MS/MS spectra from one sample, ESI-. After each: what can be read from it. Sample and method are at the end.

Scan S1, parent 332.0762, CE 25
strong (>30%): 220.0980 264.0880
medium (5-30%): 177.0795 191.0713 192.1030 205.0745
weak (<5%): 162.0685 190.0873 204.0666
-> Tentative formulas, best first: C16H14NO7- (score 0.16, explains 94%). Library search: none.

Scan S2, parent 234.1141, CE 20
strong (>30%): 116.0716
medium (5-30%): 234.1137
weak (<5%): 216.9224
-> Best ion formula, uncertain: C13H16NO3-. (p = 0.70).
Fragment ions: m/z 116.0716 C5H10NO2-; m/z 234.1137 precursor

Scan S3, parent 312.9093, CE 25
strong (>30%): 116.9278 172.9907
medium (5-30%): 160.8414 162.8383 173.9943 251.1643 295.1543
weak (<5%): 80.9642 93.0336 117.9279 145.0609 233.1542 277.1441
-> Likely inorganic or metal-containing ion. (p = 0.80).

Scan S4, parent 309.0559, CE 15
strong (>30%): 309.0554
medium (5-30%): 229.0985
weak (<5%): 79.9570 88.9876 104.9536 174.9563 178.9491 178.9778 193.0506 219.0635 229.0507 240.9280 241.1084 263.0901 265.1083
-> Neutral losses: SO3 to 229.0985. Tentative formulas, best first: C13H13N2O5S- (score 0.30, explains 46%). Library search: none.

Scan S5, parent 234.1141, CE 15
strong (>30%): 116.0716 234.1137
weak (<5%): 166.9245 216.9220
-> Best ion formula, uncertain: C13H16NO3-. (p = 0.70).
Fragment ions: m/z 116.0716 C5H10NO2-; m/z 234.1137 precursor

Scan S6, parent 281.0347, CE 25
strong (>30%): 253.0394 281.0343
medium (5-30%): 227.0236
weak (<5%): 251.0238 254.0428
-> Best ion formula, uncertain: C13H5F4N2O-. This scan alone may not settle the call. (p = 0.70).
Fragment ions: m/z 227.0236 C10H3F4N2- loss of C3H2O; m/z 253.0394 C12H5F4N2- loss of CO; m/z 281.0343 precursor
Chance of each structure for C13H6F4N2O [M-H]-: 30% N#Cc1c(C(F)(F)F)cc(-c2ccc(F)cc2)[nH]c1=O; 70% other

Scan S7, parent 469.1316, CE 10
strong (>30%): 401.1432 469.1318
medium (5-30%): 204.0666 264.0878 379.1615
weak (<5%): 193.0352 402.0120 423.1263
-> Tentative formulas, best first: C16H25N2O14- (score 0.72, explains 80%). Assuming C16H25N2O14-: assigned ions: 423.1263 C15H23N2O12-, 264.0878 C13H14NO5-, 204.0666 C11H10NO3-. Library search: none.

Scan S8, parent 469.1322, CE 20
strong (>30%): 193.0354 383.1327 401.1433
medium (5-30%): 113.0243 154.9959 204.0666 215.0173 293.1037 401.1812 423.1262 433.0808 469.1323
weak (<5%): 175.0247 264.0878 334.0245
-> Neutral losses: C3H2O3 to 383.1327. Tentative formulas, best first: C16H25N2O14- (score 0.62, explains 78%); C17H29N2O9S2- (score 0.20, explains 84%). Assuming C16H25N2O14-: peaks explained: 423.1262 C15H23N2O12-, 383.1327 C13H23N2O11-, 334.0245 C7H12NO14-, 293.1037 C15H17O6-, 215.0173 C3H7N2O9-, 204.0666 C11H10NO3-, 193.0354 C6H9O7-, 113.0243 C5H5O3-. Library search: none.

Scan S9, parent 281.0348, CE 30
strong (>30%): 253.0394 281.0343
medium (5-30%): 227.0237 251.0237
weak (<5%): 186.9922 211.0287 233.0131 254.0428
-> Best ion formula, uncertain: C13H5F4N2O-. This scan alone may not settle the call. (p = 0.70).
Fragment ions: m/z 227.0237 C10H3F4N2- loss of C3H2O; m/z 251.0237 C12H3F4N2- loss of CH2O; m/z 253.0394 C12H5F4N2- loss of CO; m/z 281.0343 precursor
Chance of each structure for C13H6F4N2O [M-H]-: 30% N#Cc1c(C(F)(F)F)cc(-c2ccc(F)cc2)[nH]c1=O; 70% other

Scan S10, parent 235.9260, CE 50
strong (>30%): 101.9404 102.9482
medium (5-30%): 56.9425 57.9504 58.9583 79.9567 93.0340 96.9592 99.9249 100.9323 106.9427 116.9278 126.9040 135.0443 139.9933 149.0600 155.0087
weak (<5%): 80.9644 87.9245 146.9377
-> Likely inorganic or metal-containing ion. (p = 0.80).

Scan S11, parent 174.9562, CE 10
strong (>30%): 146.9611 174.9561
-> Likely inorganic or metal-containing ion. This scan alone may not settle the call. (p = 0.77).

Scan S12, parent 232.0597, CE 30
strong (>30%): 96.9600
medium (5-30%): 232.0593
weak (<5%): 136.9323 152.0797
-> Likely inorganic or metal-containing ion. (p = 0.80).

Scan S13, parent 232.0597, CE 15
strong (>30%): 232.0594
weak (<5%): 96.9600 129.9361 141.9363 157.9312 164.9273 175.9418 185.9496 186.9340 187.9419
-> Likely inorganic or metal-containing ion. This scan alone may not settle the call. (p = 0.78).

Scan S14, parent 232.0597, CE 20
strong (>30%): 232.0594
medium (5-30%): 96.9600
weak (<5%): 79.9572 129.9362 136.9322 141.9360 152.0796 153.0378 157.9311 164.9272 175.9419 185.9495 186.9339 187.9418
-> Likely inorganic or metal-containing ion. (p = 0.80).

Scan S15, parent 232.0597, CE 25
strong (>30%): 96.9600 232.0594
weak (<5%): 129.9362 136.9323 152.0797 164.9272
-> Likely inorganic or metal-containing ion. (p = 0.80).

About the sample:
Species named by the depositors: Homo sapiens
Dataset: Recurrent unidentified spectra of human urine (consensus spectra)
